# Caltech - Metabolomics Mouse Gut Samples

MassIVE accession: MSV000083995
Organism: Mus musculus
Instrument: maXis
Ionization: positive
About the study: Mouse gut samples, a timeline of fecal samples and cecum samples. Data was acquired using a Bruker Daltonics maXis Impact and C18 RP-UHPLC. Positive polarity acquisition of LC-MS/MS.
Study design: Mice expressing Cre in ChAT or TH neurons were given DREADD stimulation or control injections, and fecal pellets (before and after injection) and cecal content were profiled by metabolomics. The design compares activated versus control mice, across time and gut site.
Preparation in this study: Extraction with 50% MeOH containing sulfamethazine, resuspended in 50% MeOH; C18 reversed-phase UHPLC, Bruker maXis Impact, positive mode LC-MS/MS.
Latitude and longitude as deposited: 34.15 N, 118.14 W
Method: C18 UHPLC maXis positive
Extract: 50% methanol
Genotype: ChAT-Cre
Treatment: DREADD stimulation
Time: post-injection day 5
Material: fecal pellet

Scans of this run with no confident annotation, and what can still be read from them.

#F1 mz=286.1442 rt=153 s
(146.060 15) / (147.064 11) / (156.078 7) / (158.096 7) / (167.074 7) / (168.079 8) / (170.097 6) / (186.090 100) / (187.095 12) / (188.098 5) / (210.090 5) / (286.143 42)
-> Tentative composition C17H20NO3+.
Peaks: m/z 146.060 C9H8NO+ (C8H12O2 lost); m/z 158.096 C11H12N+ (C6H8O3 lost); m/z 186.090 C12H12NO+ (C5H8O2 lost); m/z 210.090 C14H12NO+ (C3H8O2 lost); m/z 286.143 C17H20NO3+ precursor

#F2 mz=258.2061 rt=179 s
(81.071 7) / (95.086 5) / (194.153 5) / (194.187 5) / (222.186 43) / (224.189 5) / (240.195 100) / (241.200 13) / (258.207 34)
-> C14H28NO3+; most likely C14H27NO3 as [M+H]+. No structure assigned. This scan alone may not settle the call.
Chance of each structure for C14H27NO3 [M+H]+: CC1NC(CCCCCCCC(=O)O)CCC1O, p=11%; not listed, p=89%
Peaks: m/z 81.071 C6H9+ (C8H19NO3 lost); m/z 95.086 C7H11+ (C7H17NO3 lost); m/z 194.153 C12H20NO+ (C2H8O2 lost); m/z 240.195 C14H26NO2+ (H2O lost); m/z 258.207 C14H28NO3+ precursor

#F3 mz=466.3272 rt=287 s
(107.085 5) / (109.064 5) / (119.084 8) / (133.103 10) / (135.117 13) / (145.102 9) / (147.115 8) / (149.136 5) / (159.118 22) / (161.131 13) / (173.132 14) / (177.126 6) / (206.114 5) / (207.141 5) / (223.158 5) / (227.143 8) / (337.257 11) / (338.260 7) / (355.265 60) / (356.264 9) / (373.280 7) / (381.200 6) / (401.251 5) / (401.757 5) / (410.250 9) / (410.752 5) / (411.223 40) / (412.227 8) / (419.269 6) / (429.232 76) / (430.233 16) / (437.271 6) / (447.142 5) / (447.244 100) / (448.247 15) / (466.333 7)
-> Composition C25H44N3O5+; not identified further. This scan alone may not settle the call. Some main peaks are unassigned, so the spectrum may be mixed.

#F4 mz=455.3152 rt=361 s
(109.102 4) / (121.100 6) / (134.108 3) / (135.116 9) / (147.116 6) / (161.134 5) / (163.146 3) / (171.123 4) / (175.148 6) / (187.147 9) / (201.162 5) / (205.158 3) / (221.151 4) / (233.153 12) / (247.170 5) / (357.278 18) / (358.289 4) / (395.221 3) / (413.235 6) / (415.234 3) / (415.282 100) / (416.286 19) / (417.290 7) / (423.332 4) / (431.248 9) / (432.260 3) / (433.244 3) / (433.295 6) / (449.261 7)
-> Tentative composition C29H43O4+. Another ion of the same compound would help confirm this.
Peaks: m/z 135.116 C10H15+; m/z 147.116 C11H15+; m/z 175.148 C13H19+; m/z 187.147 C14H19+; m/z 201.162 C15H21+; m/z 233.153 C15H21O2+; m/z 357.278 C24H37O2+ (C5H6O2 lost); m/z 415.282 C26H39O4+ (C3H4 lost)

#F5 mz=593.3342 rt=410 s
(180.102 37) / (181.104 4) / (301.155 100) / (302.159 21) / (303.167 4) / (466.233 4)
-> C33H45N4O6+; most likely C33H44N4O6 as [M+H]+. No structure assigned.
